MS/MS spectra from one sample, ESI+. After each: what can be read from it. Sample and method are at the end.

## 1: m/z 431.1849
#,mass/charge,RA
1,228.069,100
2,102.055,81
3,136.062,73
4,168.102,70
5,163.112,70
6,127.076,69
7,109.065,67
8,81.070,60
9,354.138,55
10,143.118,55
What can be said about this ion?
Fragments: 228.069 C10H14NO3S+, 168.102 C9H14NO2+, 163.112 C11H15O+, 127.076 C7H11O2+, 109.065 C7H9O+, 102.055 C4H8NO2+. Ion formula probably C19H31N2O7S+. (p = 0.64). tR 8.0 min.

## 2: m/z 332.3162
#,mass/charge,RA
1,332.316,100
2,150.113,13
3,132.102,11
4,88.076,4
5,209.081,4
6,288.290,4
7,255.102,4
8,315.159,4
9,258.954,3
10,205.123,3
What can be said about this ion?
Fragments: 150.113 C6H16NO3+, 132.102 C6H14NO2+. Ion formula probably C19H42NO3+. (p = 0.78). tR 8.6 min.

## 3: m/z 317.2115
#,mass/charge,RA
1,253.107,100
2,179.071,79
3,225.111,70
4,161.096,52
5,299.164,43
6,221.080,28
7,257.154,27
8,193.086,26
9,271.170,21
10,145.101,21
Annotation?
Losses from the precursor: C2H6O to 271.170. Assigned ions: 257.154 C17H21O2+, 179.071 C10H11O3+, 161.096 C11H13O+. Likely formula C20H28O3 ([M+H]+, ion C20H29O3+). (p = 0.75). tR 8.1 min.

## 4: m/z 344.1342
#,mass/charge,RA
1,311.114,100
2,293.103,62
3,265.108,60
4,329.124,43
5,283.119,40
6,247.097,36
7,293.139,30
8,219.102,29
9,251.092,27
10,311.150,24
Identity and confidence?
Assigned ions: 247.097 C14H15O4+, 219.102 C13H15O3+. Ion formula probably C15H22NO8+. tR 3.5 min.

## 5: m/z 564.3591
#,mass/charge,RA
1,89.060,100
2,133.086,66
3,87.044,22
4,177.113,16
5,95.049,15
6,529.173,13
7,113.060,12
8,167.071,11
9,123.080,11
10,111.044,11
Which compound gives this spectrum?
Main product ions: 133.086 C6H13O3+, 89.060 C4H9O2+. Tentatively dodecaethylene glycol, OCCOCCOCCOCCOCCOCCOCCOCCOCCOCCOCCOCCO (C24H50O13, [M+NH4]+). Likely class: Organooxygen compounds. (p = 0.63). tR 4.3 min.
Chance of each structure for C24H50O13 [M+NH4]+: dodecaethylene glycol, OCCOCCOCCOCCOCCOCCOCCOCCOCCOCCOCCOCCO, p=63% | COC(COCCOCCOCCOCCOCCOCCOCCOCCOCCOCCO)OC, p=5% | OCCOCCOCCOCCOCCOCCCCOCCOCCOCCOCCOCCOO, p=3% | other, p=29%

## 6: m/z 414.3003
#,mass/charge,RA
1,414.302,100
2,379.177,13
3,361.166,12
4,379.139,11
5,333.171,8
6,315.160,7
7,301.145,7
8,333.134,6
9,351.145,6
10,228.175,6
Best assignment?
Not annotated. tR 5.8 min.

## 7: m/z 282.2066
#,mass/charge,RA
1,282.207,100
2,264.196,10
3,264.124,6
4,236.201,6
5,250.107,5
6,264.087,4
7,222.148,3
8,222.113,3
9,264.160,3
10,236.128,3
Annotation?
Losses from the precursor: H2O to 264.196, CH2O2 to 236.201. Ion formula probably C16H28NO3+. This scan alone may not settle the call. tR 3.7 min.

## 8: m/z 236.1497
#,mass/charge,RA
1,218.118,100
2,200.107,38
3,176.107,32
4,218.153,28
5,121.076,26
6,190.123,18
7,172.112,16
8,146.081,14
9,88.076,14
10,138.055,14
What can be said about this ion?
By mass alone: 146.081 C6H12NO3+, 121.076 C7H9N2+, 88.076 C4H10NO+. tR 0.7 min.

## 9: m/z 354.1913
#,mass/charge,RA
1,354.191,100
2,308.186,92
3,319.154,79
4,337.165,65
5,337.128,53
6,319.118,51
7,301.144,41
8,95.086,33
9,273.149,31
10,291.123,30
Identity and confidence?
Losses from the precursor: NH3 to 337.165, H2O + NH3 to 319.154, CH2O2 to 308.186. Main product ions: 337.165 C18H25O6+, 319.154 C18H23O5+, 308.186 C17H26NO4+. Likely formula C18H27NO6 ([M+H]+, ion C18H28NO6+). Likely class: Carboxylic acids and derivatives. (p = 0.88). tR 5.1 min.

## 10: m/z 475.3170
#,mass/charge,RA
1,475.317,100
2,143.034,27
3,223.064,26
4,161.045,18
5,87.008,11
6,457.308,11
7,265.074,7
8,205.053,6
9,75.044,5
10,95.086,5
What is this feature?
Losses from the precursor: H2O to 457.308. By mass alone: 161.045 C6H9O5+, 143.034 C6H7O4+, 87.008 C3H3O3+. tR 6.9 min.

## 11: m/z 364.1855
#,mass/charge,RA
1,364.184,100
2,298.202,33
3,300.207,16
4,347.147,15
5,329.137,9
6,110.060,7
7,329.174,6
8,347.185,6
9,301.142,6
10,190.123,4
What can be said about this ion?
By mass alone: 110.060 C6H8NO+. tR 6.1 min.

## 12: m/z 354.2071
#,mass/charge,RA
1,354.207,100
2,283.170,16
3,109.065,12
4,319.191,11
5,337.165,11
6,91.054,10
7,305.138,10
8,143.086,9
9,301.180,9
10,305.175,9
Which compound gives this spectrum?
By mass alone: 143.086 C11H11+, 109.065 C7H9O+, 91.054 C7H7+. tR 8.4 min.

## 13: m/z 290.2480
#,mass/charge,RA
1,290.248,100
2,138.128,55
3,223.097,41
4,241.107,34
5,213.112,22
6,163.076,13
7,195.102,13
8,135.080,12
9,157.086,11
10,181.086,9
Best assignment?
Ion formula probably C19H32NO+. This spectrum alone may not be enough to confirm it. tR 6.7 min.

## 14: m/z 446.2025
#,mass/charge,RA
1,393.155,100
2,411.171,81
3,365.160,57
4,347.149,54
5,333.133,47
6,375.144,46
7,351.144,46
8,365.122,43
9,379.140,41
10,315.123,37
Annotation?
Assigned ions: 393.155 C20H25O8+, 365.160 C19H25O7+, 347.149 C19H23O6+. Likely formula C20H28O10 ([M+NH4]+, ion C20H32NO10+). (p = 0.88). tR 5.0 min.

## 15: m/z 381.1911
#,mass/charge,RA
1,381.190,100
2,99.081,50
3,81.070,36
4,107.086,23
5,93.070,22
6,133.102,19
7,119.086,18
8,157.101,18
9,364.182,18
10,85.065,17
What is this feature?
Fragment formulas: 107.086 C8H11+, 99.081 C6H11O+, 93.070 C7H9+, 81.070 C6H9+. Ion formula probably C20H29O7+. (p = 0.76). tR 8.4 min.
Chance of each structure for C20H28O7 [M+H]+: CC(=O)OCC12CCC(C)=CC1OC1C(O)C(OC(C)=O)C2(C)C12OC2C, p=20% | other, p=80%

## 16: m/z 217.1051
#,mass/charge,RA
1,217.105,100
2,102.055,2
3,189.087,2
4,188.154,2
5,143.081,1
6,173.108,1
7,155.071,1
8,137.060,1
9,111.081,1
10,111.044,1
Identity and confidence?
By mass alone: 143.081 C6H11N2O2+. tR 0.7 min.

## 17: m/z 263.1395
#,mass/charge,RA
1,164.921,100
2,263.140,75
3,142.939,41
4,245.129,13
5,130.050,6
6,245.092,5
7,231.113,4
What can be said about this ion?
Losses from the precursor: H2O to 245.129. Composition C14H19N2O3+; not identified further. This scan alone may not settle the call. Much of the strong signal is not assigned to this ion. tR 0.8 min.

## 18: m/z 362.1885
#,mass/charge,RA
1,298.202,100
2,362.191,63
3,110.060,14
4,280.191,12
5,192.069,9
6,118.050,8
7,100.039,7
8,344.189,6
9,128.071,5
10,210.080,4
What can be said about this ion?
By mass alone: 118.050 C4H8NO3+, 110.060 C6H8NO+, 100.039 C4H6NO2+. tR 6.1 min.

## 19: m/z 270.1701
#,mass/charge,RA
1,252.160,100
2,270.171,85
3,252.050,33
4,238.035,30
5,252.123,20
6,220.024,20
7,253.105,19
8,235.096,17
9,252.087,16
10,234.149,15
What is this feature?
Losses from the precursor: H2O to 252.160, 2 H2O to 234.149. Peaks explained: 252.160 C14H22NO3+, 234.149 C14H20NO2+. Ion formula probably C14H24NO4+. tR 3.4 min.

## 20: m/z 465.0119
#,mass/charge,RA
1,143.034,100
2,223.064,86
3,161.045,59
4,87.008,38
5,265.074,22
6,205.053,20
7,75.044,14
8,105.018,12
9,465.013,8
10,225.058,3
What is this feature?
By mass alone: 161.045 C6H9O5+, 143.034 C6H7O4+, 87.008 C3H3O3+. tR 6.4 min.

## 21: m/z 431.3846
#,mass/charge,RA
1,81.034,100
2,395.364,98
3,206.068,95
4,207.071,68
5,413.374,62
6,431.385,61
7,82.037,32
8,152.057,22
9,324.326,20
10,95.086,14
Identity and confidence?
Losses from the precursor: H2O to 413.374, 2 H2O to 395.364. Fragment formulas: 395.364 C24H47N2O2+, 81.034 C5H5O+. Likely formula C24H50N2O4 ([M+H]+, ion C24H51N2O4+). (p = 0.88). tR 6.4 min.

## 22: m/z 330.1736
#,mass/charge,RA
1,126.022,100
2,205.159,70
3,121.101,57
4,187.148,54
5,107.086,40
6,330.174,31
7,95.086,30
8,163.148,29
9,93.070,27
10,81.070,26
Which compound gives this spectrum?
Fragments: 205.159 C14H21O+, 126.022 C2H8NO3S+, 121.101 C9H13+. Tentatively the lipid FA 14:3 amide of taurine (C16H27NO4S, [M+H]+). (p = 0.70). tR 8.5 min.

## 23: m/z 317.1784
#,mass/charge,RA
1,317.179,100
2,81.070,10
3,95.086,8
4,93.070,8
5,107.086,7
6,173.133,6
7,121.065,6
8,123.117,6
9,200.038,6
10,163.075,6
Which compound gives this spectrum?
By mass alone: 95.086 C7H11+, 93.070 C7H9+, 81.070 C6H9+. Ranked ion formulas (unconfirmed): C16H29O4S+ (82% of fragment height). tR 4.2 min.

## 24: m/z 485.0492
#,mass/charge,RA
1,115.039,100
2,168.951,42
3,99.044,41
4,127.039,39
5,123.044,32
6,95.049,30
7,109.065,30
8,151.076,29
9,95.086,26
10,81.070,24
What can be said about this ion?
By mass alone: 127.039 C6H7O3+, 115.039 C5H7O3+, 99.044 C5H7O2+. tR 6.6 min.

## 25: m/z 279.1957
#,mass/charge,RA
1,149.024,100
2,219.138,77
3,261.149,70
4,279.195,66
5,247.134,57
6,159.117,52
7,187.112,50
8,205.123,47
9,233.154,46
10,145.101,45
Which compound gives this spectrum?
Losses from the precursor: C2H6O to 233.154. Peaks explained: 233.154 C15H21O2+, 219.138 C14H19O2+, 205.123 C13H17O2+, 159.117 C12H15+, 145.101 C11H13+. Composition C17H27O3+; not identified further. (p = 1.00). tR 8.5 min.

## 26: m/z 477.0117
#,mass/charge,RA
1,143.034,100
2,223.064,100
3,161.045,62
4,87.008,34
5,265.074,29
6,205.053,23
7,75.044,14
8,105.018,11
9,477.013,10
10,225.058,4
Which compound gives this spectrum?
By mass alone: 161.045 C6H9O5+, 143.034 C6H7O4+, 87.008 C3H3O3+. Ranked ion formulas (unconfirmed): C12H17N2O14S2+ (98% of fragment height). tR 7.0 min.

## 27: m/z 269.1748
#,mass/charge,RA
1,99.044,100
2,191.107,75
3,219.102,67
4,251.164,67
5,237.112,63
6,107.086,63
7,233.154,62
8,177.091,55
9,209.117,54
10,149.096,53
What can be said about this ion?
Losses from the precursor: H2O to 251.164, 2 H2O to 233.154. Peaks explained: 251.164 C15H23O3+, 191.107 C12H15O2+, 107.086 C8H11+, 99.044 C5H7O2+. Likely formula C15H24O4 ([M+H]+, ion C15H25O4+). (p = 0.78). tR 7.0 min.

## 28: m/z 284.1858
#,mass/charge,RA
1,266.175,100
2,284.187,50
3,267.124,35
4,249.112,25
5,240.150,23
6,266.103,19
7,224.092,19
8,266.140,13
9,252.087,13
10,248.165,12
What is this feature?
Losses from the precursor: H2O to 266.175, 2 H2O to 248.165. Main product ions: 266.175 C15H24NO3+, 248.165 C15H22NO2+. Composition C15H26NO4+; not identified further. tR 4.1 min.

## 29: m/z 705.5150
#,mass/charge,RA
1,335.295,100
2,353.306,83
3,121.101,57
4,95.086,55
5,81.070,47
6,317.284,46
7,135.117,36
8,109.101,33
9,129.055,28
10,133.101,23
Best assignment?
Ranked ion formulas (unconfirmed): C38H73O11+ (100% of fragment height). If right, neutral C38H72O11, [M+H]+. Assuming C38H73O11+: assigned ions: 353.306 C22H41O3+, 335.295 C22H39O2+, 121.101 C9H13+. tR 7.0 min.

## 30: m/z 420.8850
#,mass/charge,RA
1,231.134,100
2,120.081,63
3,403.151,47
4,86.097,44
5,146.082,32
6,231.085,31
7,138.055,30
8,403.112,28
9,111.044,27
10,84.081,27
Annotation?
By mass alone: 146.082 C6H12NO3+, 120.081 C8H10N+, 86.097 C5H12N+. tR 0.7 min.

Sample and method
Source given for the study: Ocean Environmental Samples
Mass spectrometer: Q Exactive
Study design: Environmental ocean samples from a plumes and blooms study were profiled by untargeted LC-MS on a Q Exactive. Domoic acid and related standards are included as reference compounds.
Run details: method: Q Exactive LC-MS
Data set: 220420 PlumesBlooms EnvMetabOrbi
